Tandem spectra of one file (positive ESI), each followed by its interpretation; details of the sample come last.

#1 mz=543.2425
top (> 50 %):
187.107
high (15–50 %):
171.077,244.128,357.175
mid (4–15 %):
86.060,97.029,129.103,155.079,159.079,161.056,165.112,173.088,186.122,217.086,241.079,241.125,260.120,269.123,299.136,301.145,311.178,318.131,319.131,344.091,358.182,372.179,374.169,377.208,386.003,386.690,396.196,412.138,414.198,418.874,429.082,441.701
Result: C22H35N6O10+; most likely C22H34N6O10 as [M+H]+. No structure assigned. This scan alone may not settle the call. RT = 63 s.
Annotated peaks: 414.198 C17H28N5O7+; 358.182 C12H28N3O9+; 318.131 C12H20N3O7+; 299.136 C12H19N4O5+; 260.120 C5H18N5O7+; 244.128 C10H18N3O4+; 217.086 C13H13O3+; 187.107 C8H15N2O3+; 171.077 C7H11N2O3+; 165.112 C7H17O4+; 129.103 C6H13N2O+; 97.029 C5H5O2+; 86.060 C4H8NO+

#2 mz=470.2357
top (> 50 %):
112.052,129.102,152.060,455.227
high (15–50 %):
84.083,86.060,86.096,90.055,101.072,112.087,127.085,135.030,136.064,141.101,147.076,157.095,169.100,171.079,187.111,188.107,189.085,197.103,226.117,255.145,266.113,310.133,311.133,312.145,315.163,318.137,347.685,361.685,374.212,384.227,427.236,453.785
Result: By mass alone: 147.076 C5H11N2O3+, 112.087 C5H10N3+, 90.055 C3H8NO2+, 86.096 C5H12N+, 86.060 C4H8NO+. Formula: undetermined. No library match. RT = 77 s

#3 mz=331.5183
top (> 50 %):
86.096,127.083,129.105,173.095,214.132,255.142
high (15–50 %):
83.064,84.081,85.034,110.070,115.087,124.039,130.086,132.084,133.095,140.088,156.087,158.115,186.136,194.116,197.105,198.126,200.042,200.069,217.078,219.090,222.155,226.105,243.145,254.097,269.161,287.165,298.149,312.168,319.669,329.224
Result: By mass alone: 115.087 C5H11N2O+, 86.096 C5H12N+, 84.081 C5H10N+. Formula: undetermined. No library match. RT = 73 s

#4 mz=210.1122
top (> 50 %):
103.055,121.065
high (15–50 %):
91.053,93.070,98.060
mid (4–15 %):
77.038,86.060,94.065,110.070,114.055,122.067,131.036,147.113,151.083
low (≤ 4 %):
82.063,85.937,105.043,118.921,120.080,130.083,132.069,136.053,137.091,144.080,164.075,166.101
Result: C11H16NO3+; most likely C11H15NO3 as [M+H]+. No structure assigned. RT = 72 s.
Annotated peaks: 121.065 C8H9O+ (C3H7NO2 lost); 114.055 C5H8NO2+ (C6H8O lost); 103.055 C8H7+; 98.060 C5H8NO+; 94.065 C6H8N+; 93.070 C7H9+; 86.060 C4H8NO+; 77.038 C6H5+

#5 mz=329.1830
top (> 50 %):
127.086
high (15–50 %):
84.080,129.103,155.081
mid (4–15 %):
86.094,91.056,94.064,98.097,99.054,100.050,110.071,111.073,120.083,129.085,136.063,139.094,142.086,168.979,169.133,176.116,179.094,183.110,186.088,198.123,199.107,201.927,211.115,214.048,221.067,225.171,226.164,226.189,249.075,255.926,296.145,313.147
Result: Best ion formula, uncertain: C14H25N4O5+. This scan alone may not settle the call. RT = 65 s.
Annotated peaks: 225.171 C11H21N4O+; 199.107 C9H15N2O3+; 198.123 C9H16N3O2+; 183.110 C4H15N4O4+; 169.133 C9H17N2O+; 155.081 C7H11N2O2+; 142.086 C7H12NO2+; 129.103 C6H13N2O+; 127.086 C6H11N2O+; 110.071 C5H8N3+; 100.050 C3H6N3O+; 98.097 C6H12N+; 84.080 C5H10N+

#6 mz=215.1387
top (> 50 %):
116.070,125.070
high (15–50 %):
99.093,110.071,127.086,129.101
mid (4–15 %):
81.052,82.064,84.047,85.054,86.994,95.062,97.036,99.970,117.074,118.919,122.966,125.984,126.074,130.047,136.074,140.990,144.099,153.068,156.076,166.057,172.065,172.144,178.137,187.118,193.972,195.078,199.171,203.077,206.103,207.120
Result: Best ion formula, uncertain: C10H19N2O3+. RT = 63 s.
Annotated peaks: 127.086 C6H11N2O+ (C4H8O2 lost); 125.070 C6H9N2O+ (C4H10O2 lost); 116.070 C5H10NO2+ (C5H9NO lost); 82.064 C5H8N+

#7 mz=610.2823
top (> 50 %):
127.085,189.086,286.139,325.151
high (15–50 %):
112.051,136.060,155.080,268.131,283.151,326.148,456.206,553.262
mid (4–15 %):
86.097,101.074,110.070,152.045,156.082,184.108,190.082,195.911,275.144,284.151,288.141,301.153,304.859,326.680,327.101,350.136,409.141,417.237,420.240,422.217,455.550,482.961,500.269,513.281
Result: Best ion formula, uncertain: C26H40N7O10+. RT = 73 s.
Possible structures for C26H39N7O10 [M+H]+ (probability): NCC(=O)N1CCCC1C(=O)N1CC(O)CC1C(=O)NCC(=O)N1CCCC1C(=O)N1CC(O)CC1C(=O)NCC(=O)O (0.23); not listed (0.77)
Annotated peaks: 553.262 C24H37N6O9+ (C2H3NO lost); 513.281 C23H39N5O8+•; 286.139 C12H20N3O5+; 284.151 C15H18N5O+; 275.144 C20H19O+; 190.082 C6H12N3O4+; 184.108 C8H14N3O2+; 155.080 C5H9N5O+•; 152.045 C6H6N3O2+; 136.060 C4H10NO4+; 112.051 C4H6N3O+; 86.097 C5H12N+

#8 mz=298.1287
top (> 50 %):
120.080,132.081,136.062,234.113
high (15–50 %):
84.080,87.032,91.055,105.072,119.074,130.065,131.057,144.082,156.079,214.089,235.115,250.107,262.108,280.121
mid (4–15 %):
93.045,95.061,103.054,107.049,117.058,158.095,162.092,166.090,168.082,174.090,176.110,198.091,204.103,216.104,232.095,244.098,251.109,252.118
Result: C14H20NO6+; most likely C14H19NO6 as [M+H]+. No structure assigned. RT = 78 s.
Possible structures for C14H19NO6 [M+H]+ (probability): O=C(O)C(Cc1ccccc1)NCC1(O)OCC(O)C1O (0.38); O=CC(O)C(O)C(O)CNC(Cc1ccccc1)C(=O)O (in silico) (0.03); not listed (0.59)
Annotated peaks: 262.108 C14H16NO4+ (2 H2O lost); 250.107 C13H16NO4+ (CH4O2 lost); 244.098 C14H14NO3+ (3 H2O lost); 234.113 C13H16NO3+ (CH2O2 + H2O lost); 204.103 C12H14NO2+ (C2H6O4 lost); 198.091 C13H12NO+; 162.092 C10H12NO+; 144.082 C10H10N+; 132.081 C9H10N+; 130.065 C9H8N+; 120.080 C8H10N+; 119.074 C8H9N+•; 117.058 C8H7N+•; 107.049 C7H7O+; 103.054 C8H7+; 91.055 C7H7+; 84.080 C5H10N+

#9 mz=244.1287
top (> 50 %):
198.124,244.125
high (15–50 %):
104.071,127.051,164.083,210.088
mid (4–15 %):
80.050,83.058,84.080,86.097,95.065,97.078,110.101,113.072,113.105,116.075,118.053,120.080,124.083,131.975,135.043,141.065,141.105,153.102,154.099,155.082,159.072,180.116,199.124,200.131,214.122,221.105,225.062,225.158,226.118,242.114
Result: Precursor loses CH2O2 to 198.124. Tentative formulas, best first: C10H18N3O4+ (score 0.88, explains 53%). Top candidate: [M+H]+ of C10H17N3O4. Under C10H18N3O4+: fragments: 226.118 C10H16N3O3+, 210.088 C9H12N3O3+, 198.124 C9H16N3O2+, 155.082 C7H11N2O2+, 153.102 C8H13N2O+, 135.043 C8H7O2+, 120.080 C8H10N+, 113.072 C5H9N2O+, 104.071 C4H10NO2+, 86.097 C5H12N+, 84.080 C5H10N+, 80.050 C5H6N+. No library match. RT = 78 s

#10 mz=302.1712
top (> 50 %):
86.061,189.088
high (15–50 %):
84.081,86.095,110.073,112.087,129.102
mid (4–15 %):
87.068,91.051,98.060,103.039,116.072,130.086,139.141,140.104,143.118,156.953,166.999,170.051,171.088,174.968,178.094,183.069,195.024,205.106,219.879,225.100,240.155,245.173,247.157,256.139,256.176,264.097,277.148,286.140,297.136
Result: Best ion formula, uncertain: C13H24N3O5+. Likely class: Carboxylic acids and derivatives. RT = 64 s.
Annotated peaks: 286.140 C12H20N3O5+ (CH4 lost); 205.106 C9H17O5+ (C4H7N3 lost); 189.088 C7H13N2O4+; 143.118 C7H15N2O+; 130.086 C6H12NO2+; 129.102 C6H13N2O+; 112.087 C5H10N3+; 103.039 C4H7O3+; 98.060 C5H8NO+; 91.051 C2H7N2O2+; 86.061 C4H8NO+; 84.081 C5H10N+

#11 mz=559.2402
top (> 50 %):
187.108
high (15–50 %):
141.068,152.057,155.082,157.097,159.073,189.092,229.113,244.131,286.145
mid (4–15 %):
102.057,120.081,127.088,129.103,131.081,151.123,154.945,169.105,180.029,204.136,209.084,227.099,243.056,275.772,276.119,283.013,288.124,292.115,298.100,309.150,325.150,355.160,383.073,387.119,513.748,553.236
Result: By mass alone: 151.123 C9H15N2+, 131.081 C5H11N2O2+, 129.103 C6H13N2O+, 120.081 C8H10N+. Formula: undetermined. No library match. RT = 72 s

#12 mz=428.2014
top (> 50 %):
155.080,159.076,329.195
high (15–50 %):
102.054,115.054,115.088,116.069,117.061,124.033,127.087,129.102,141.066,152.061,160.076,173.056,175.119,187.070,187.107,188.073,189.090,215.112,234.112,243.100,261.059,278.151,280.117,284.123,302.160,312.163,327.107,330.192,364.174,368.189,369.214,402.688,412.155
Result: By mass alone: 159.076 C6H11N2O3+, 141.066 C6H9N2O2+, 115.054 C9H7+, 102.054 C4H8NO2+. Formula: undetermined. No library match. RT = 75 s

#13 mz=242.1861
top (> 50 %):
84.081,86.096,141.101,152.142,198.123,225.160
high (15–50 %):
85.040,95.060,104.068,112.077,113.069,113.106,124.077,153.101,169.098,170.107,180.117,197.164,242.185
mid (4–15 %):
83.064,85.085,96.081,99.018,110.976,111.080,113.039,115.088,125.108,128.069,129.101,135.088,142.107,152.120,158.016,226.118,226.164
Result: Best ion formula, uncertain: C12H24N3O2+. RT = 80 s.
Possible structures for C12H23N3O2 [M+H]+ (probability): 3-(4-aminobutyl)-6-(2-methylpropyl)piperazine-2,5-dione, CC(C)CC1NC(=O)C(CCCCN)NC1=O (0.32); 3-(4-aminobutyl)-6-[(2S)-butan-2-yl]piperazine-2,5-dione, CCC(C)C1NC(=O)C(CCCCN)NC1=O (in silico) (0.05); not listed (0.63)
Annotated peaks: 242.185 C12H24N3O2+ precursor; 225.160 C12H21N2O2+ (NH3 lost); 198.123 C9H16N3O2+ (C3H8 lost); 197.164 C11H21N2O+ (CH3NO lost); 169.098 C8H13N2O2+ (C4H11N lost); 129.101 C6H13N2O+; 125.108 C7H13N2+; 124.077 C7H10NO+; 113.106 C6H13N2+; 113.039 C9H5+; 111.080 C7H11O+; 99.018 C3H3N2O2+; 96.081 C6H10N+; 95.060 C5H7N2+; 86.096 C5H12N+; 85.040 C3H5N2O+; 84.081 C5H10N+

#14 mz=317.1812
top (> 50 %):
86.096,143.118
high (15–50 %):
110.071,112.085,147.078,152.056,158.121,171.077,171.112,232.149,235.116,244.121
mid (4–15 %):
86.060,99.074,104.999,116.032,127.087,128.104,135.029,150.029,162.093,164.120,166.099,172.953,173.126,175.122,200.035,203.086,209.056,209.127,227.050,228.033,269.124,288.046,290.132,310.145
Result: Best ion formula, uncertain: C13H25N4O5+. This scan alone may not settle the call. RT = 73 s.
Possible structures for C13H24N4O5 [M+H]+ (probability): Gly-Leu-Gln, CC(C)CC(NC(=O)CN)C(=O)NC(CCC(N)=O)C(=O)O (0.09); Gly-Ile-Gln, CCC(C)C(NC(=O)CN)C(=O)NC(CCC(N)=O)C(=O)O (0.06); not listed (0.85)
Annotated peaks: 269.124 C11H17N4O4+ (C2H8O lost); 209.127 C11H17N2O2+; 171.112 C8H15N2O2+; 171.077 C7H11N2O3+; 164.120 C11H16O+•; 152.056 C4H10NO5+; 143.118 C7H15N2O+; 127.087 C6H11N2O+; 110.071 C5H8N3+; 86.096 C5H12N+; 86.060 C4H8NO+

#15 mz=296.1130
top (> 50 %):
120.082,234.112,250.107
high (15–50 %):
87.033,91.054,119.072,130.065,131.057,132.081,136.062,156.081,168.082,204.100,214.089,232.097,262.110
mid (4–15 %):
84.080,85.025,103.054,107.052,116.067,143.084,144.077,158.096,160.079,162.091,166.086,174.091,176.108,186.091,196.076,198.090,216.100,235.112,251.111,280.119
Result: [M+H]+ of C14H17NO6; a weak lead is 2-[[(1R)-1-carboxy-2-phenylethyl]amino]pentanedioic acid, O=C(O)CCC(NC(Cc1ccccc1)C(=O)O)C(=O)O or something close to it. Likely class: Carboxylic acids and derivatives. RT = 80 s.
Possible structures for C14H17NO6 [M+H]+ (probability): 2-[[(1R)-1-carboxy-2-phenylethyl]amino]pentanedioic acid, O=C(O)CCC(NC(Cc1ccccc1)C(=O)O)C(=O)O (0.20); not listed (0.80)
Annotated peaks: 250.107 C13H16NO4+ (CH2O2 lost); 234.112 C13H16NO3+ (CH2O3 lost); 232.097 C13H14NO3+ (CH2O2 + H2O lost); 196.076 C13H10NO+; 186.091 C12H12NO+; 174.091 C11H12NO+; 166.086 C9H12NO2+; 162.091 C10H12NO+; 158.096 C11H12N+; 156.081 C11H10N+; 132.081 C9H10N+; 130.065 C9H8N+; 120.082 C8H10N+; 119.072 C8H9N+•; 103.054 C8H7+; 91.054 C7H7+; 84.080 C5H10N+

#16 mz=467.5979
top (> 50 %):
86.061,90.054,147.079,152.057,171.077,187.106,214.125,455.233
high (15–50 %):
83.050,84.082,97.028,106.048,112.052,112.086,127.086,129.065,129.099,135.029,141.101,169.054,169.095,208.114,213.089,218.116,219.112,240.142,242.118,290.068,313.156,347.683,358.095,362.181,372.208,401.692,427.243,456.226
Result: By mass alone: 129.065 C5H9N2O2+, 112.086 C5H10N3+, 90.054 C3H8NO2+. Formula: undetermined. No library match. RT = 80 s

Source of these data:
Species: Cutibacterium acnes
Mass spectrometer: maXis
Study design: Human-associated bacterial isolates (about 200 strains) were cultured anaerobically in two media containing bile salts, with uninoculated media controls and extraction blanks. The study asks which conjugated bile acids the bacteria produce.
Time: 72 h anaerobic incubation
Medium: fecal culture medium with bile salts
Strain: Propionibacterium acnes HL005PA1
Material: bacterial culture
Method: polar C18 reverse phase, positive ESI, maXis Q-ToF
Extract: methanol
Study: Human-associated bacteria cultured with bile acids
